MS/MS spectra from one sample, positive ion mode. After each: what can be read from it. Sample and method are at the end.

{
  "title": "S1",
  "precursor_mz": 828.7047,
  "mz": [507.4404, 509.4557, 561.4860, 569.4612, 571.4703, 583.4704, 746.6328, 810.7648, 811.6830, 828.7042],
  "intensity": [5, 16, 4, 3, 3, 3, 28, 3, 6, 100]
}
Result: Tentative composition C52H94NO6+. RT = 9.7 min.
Fragment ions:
- 507.4404 = C32H59O4+
- 509.4557 = C32H61O4+
- 561.4860 = C36H65O4+
- 571.4703 = C37H63O4+
- 583.4704 = C38H63O4+
- 746.6328 = C46H84NO6+ (C6H10 lost)
- 811.6830 = C52H91O6+ (NH3 lost)
- 828.7042 = precursor

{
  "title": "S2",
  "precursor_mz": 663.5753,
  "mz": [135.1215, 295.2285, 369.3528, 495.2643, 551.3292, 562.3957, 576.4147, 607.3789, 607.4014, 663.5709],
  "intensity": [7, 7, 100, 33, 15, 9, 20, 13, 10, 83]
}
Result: Tentative composition C45H75O3+. The call may need more than this one scan. RT = 10.0 min.
Fragment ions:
- 295.2285 = C18H31O3+
- 369.3528 = C27H45+
- 663.5709 = precursor

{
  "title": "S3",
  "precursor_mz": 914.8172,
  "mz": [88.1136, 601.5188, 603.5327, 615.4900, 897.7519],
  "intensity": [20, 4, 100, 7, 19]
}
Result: Tentative composition C58H108NO6+. RT = 10.0 min.
Fragment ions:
- 601.5188 = C39H69O4+
- 603.5327 = C39H71O4+

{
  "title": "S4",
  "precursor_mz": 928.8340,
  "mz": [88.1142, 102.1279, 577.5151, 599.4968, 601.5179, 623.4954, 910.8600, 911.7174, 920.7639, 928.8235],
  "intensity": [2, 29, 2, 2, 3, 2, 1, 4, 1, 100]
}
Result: Tentative composition C59H110NO6+. Class: Glycerolipids. A better scan would help confirm this. RT = 10.0 min.
Fragment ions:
- 601.5179 = C39H69O4+
- 928.8235 = precursor

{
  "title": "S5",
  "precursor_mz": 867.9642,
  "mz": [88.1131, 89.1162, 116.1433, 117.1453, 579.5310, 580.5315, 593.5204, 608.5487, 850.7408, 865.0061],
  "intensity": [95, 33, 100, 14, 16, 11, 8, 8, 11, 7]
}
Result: Fragments with one fitting formula: 116.1433 C7H18N+, 88.1131 C5H14N+. No confident formula. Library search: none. RT = 10.0 min

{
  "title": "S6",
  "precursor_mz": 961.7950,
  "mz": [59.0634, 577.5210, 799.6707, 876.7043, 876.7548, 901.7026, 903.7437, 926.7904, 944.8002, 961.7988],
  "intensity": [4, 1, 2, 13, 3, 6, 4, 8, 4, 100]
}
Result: Tentative composition C61H105N2O6+. Another ion of the same compound would help confirm this. RT = 10.0 min.
Fragment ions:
- 577.5210 = C37H69O4+
- 799.6707 = C53H87N2O3+
- 876.7043 = C56H94NO6+ (C5H11N lost)
- 876.7548 = C58H100O5+•
- 903.7437 = C59H99O6+ (C2H6N2 lost)
- 944.8002 = C61H104N2O5+•
- 961.7988 = precursor

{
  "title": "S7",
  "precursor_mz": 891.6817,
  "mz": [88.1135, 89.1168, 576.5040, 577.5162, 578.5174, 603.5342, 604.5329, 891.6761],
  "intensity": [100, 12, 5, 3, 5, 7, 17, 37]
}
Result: Composition C55H96KO6+; not identified further. Another ion of the same compound would help confirm this. RT = 10.1 min

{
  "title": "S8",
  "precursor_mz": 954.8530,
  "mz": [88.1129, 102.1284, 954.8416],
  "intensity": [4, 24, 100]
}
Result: Tentative composition C61H112NO6+. RT = 10.1 min

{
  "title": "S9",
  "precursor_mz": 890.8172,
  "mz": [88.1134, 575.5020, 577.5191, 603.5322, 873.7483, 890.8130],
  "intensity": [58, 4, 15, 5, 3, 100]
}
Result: Composition C56H108NO6+; not identified further. A better scan would help confirm this. RT = 10.1 min

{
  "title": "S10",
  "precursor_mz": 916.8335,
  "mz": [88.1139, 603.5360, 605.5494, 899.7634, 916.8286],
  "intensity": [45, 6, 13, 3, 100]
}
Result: Composition C58H110NO6+; not identified further. A better scan would help confirm this. RT = 10.1 min

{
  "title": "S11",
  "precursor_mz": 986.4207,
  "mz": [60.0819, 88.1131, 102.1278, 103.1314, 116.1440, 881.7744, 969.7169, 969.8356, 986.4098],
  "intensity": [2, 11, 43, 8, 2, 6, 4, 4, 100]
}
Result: Fragments with one fitting formula: 116.1440 C7H18N+, 102.1278 C6H16N+. No confident formula. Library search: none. RT = 10.4 min

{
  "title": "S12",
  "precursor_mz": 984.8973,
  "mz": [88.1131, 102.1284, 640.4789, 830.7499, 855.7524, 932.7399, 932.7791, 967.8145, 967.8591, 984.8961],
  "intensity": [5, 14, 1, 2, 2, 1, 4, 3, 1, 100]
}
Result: Tentative composition C63H118NO6+. RT = 10.5 min

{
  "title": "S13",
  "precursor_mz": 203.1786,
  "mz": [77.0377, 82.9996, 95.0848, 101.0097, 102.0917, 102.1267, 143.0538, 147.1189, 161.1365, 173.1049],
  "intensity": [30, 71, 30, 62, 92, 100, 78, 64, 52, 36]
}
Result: Possibly a dimer of the ion at 102.0917. Fragments with one fitting formula: 95.0848 C7H11+. No confident formula. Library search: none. RT = 10.7 min

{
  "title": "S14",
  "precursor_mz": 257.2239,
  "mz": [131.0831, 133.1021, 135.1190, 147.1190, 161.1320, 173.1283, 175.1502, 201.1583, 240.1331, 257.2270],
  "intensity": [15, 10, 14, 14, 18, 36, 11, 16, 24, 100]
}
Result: Fragments with one fitting formula: 161.1320 C12H17+. No confident formula. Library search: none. RT = 10.7 min

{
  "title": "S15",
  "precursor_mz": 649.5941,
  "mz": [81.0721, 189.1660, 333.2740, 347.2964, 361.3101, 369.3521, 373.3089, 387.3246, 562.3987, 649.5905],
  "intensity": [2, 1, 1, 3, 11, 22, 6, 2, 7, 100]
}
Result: Tentatively the lipid CE 18:2 (C45H76O2, [M+H]+). RT = 10.7 min.
Fragment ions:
- 347.2964 = C23H39O2+
- 361.3101 = C24H41O2+
- 369.3521 = C27H45+
- 373.3089 = C25H41O2+
- 387.3246 = C26H43O2+
- 649.5905 = precursor

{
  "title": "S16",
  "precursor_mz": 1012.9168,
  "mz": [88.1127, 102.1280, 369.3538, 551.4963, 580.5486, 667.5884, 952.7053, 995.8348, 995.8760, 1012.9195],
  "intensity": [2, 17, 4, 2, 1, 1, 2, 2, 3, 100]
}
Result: Tentative composition C65H120NO6+. What was isolated is the M+2 isotope of that ion. RT = 10.7 min

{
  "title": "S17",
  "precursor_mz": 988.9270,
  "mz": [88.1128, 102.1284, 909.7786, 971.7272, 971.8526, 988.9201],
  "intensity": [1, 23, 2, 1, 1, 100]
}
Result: Fragments with one fitting formula: 102.1284 C6H16N+, 88.1128 C5H14N+. No confident formula. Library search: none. RT = 10.8 min

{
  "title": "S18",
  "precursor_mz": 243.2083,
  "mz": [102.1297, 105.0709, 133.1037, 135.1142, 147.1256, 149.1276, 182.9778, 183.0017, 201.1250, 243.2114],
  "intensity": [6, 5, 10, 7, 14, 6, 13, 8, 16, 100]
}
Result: No confident formula. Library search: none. RT = 10.9 min

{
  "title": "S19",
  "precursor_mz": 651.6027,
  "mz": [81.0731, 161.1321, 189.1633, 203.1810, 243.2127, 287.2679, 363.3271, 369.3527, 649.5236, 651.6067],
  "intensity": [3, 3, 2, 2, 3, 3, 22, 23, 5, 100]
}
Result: Fragments with one fitting formula: 161.1321 C12H17+. Formula candidates: C40H79N2O4+ 0.15. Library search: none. RT = 10.9 min

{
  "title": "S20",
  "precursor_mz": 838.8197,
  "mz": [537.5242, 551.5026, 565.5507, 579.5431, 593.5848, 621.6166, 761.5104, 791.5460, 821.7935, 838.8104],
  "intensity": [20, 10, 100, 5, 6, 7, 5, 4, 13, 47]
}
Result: Composition C53H108NO5+; not identified further. A better scan would help confirm this. RT = 11.1 min

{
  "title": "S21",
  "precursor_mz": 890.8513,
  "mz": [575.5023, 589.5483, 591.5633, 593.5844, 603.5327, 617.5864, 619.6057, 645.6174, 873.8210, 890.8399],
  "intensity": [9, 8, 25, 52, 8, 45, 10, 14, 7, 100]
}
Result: Tentative composition C57H112NO5+. Another ion of the same compound would help confirm this. RT = 11.2 min.
Fragment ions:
- 593.5844 = C39H77O3+
- 617.5864 = C41H77O3+
- 619.6057 = C41H79O3+
- 645.6174 = C43H81O3+

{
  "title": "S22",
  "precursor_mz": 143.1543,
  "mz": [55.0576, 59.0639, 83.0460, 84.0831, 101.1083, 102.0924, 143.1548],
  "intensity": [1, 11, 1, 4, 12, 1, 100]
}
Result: C8H19N2+; most likely C8H18N2 as [M+H]+. No structure assigned. RT = 11.2 min

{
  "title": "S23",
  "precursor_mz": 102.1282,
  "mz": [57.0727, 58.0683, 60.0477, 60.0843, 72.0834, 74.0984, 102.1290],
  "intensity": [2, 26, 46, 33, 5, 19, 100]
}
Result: Tentative composition C6H16N+. Some main peaks are unassigned, so the spectrum may be mixed. RT = 11.3 min

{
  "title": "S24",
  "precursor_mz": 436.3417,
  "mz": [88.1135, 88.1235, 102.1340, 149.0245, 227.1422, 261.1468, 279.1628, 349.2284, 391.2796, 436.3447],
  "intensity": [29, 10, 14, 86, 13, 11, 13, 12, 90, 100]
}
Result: Composition C26H46NO4+; not identified further. A better scan would help confirm this. RT = 11.3 min

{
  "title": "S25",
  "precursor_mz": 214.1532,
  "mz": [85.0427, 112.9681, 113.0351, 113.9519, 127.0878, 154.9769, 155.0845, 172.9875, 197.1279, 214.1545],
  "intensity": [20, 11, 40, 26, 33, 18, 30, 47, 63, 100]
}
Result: Neutral losses: NH3 to 197.1279. No confident formula. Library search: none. RT = 11.4 min

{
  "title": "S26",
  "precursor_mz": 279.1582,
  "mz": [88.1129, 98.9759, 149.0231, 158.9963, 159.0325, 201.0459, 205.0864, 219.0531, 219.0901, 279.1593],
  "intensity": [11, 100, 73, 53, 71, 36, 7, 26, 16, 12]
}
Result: Reads as calcium adduct ion (CaC10H27N2O4+). RT = 11.4 min

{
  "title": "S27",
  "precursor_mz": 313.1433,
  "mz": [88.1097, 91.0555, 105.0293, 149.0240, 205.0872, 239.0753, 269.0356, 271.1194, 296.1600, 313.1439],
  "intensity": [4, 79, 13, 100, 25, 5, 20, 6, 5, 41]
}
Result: [M+H]+ of C19H20O4; probably Benzyl butyl phthalate, CCCCOC(=O)c1ccccc1C(=O)OCc1ccccc1 or a near isomer. A better scan would help confirm this. RT = 11.4 min.
Fragment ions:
- 149.0240 = C8H5O3+
- 205.0872 = C12H13O3+
- 313.1439 = precursor
Structure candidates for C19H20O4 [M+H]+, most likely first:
- Benzyl butyl phthalate, CCCCOC(=O)c1ccccc1C(=O)OCc1ccccc1 0.85
- other 0.15

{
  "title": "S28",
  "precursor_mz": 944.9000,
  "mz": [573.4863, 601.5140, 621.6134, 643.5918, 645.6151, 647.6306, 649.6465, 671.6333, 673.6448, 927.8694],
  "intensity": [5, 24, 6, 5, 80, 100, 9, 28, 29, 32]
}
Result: Composition C61H118NO5+; not identified further. Another ion of the same compound would help confirm this. RT = 11.5 min

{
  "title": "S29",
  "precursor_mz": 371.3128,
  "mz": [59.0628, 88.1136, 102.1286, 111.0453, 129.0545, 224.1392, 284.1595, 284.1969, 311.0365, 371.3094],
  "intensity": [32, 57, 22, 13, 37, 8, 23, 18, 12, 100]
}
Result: Fragments with one fitting formula: 102.1286 C6H16N+. No confident formula. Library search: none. RT = 14.0 min

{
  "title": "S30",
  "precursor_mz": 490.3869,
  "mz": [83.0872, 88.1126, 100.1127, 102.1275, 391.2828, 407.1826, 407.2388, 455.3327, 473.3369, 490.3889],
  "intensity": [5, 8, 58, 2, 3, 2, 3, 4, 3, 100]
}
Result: C30H52NO4+; most likely C30H51NO4 as [M+H]+. No structure assigned. RT = 14.5 min.
Fragment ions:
- 88.1126 = C5H14N+
- 100.1127 = C6H14N+
- 391.2828 = C24H39O4+ (C6H13N lost)
- 490.3889 = precursor

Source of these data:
Organism: Homo sapiens
Sample metadata: clinical group: scleroderma, low risk of PAH; method: reversed-phase LC-MS, positive mode, QTOF; treatment: peak exercise; material: plasma
Study: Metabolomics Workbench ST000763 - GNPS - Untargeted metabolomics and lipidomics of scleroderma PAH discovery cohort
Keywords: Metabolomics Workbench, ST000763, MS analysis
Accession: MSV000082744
